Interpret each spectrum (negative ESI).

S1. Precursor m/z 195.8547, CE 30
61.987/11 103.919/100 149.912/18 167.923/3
Reads as inorganic or metal-containing ion. The spectrum may be mixed. Observed at 12.1 min.

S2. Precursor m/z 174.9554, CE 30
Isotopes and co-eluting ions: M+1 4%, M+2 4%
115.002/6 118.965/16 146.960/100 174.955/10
Reads as inorganic or metal-containing ion. Observed at 12.1 min.

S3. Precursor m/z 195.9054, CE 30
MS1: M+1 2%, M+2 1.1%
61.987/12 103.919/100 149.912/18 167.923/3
Reads as inorganic or metal-containing ion. Observed at 12.1 min.

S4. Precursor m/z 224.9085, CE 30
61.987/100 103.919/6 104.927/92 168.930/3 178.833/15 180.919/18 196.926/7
Reads as inorganic or metal-containing ion. Observed at 12.1 min.

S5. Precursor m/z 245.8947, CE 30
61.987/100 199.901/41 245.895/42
Reads as inorganic or metal-containing ion. A better scan would help confirm this. Observed at 12.1 min.

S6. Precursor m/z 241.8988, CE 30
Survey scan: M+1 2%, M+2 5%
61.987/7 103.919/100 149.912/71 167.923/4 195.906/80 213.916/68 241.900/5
Reads as inorganic or metal-containing ion. Observed at 12.1 min.

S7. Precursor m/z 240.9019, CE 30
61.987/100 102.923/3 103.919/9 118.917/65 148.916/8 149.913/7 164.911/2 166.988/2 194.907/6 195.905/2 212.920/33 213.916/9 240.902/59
Reads as inorganic or metal-containing ion. Observed at 12.1 min.

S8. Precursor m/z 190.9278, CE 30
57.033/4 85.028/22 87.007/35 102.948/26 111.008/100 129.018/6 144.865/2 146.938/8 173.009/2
Reads as inorganic or metal-containing ion. A better scan would help confirm this. The spectrum may be mixed. Observed at 12.1 min.

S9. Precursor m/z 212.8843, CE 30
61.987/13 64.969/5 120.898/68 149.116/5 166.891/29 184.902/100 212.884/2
Reads as inorganic or metal-containing ion. Observed at 12.2 min.

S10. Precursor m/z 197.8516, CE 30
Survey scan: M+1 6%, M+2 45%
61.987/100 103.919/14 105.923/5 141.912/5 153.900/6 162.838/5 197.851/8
Reads as inorganic or metal-containing ion. Observed at 12.2 min.

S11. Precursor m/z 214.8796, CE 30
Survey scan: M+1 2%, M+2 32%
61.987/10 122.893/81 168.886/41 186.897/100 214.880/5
Reads as inorganic or metal-containing ion. Observed at 12.2 min.

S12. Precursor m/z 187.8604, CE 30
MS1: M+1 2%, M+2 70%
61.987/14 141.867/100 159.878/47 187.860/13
Reads as inorganic or metal-containing ion. Observed at 12.2 min.

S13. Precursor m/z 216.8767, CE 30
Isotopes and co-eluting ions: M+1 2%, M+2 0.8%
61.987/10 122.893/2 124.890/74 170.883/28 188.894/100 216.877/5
Reads as inorganic or metal-containing ion. Observed at 12.2 min.

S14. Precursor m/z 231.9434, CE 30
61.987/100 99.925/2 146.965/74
Reads as inorganic or metal-containing ion. Observed at 12.2 min.

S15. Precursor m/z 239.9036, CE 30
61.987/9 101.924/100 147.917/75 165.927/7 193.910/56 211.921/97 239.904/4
Reads as inorganic or metal-containing ion. Observed at 12.2 min.

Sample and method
Source: Arabidopsis thaliana
Acquired on: Thermo Q Exactive HF hybrid Orbitrap
Run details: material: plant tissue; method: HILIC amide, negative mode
Data set: Arabidopsis Nit1 knockout metabolomics
Repository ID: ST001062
